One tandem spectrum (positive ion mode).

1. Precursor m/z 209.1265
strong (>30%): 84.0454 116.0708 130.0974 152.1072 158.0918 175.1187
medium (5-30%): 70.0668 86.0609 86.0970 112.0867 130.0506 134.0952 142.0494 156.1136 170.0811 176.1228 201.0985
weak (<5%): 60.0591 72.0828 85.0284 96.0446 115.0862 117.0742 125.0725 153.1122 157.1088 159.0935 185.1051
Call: Best ion formula, uncertain: C11H17N2O2+. The call may need more than this one scan. Much of the strong signal is not assigned to this ion. RT 0.6 min.

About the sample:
Source given for the study: food metagenome
MS platform: maXis
Preparation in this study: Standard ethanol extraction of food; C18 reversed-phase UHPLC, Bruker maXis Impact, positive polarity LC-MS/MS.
Study design: Untargeted metabolomics of a plate of diverse complex foods from the Global FoodOmics project, extracted with ethanol. The runs cover many different foods with no controlled comparison, plus solvent blanks and a standard mix.
Extract: ethanol
Method: C18 RP-UHPLC, maXis Impact, positive LC-MS/MS
Study: GFOP - Food - Plate13 complex
Keywords: Global FoodOmics, GFOP, food, complex foods, metabolome, microbiome
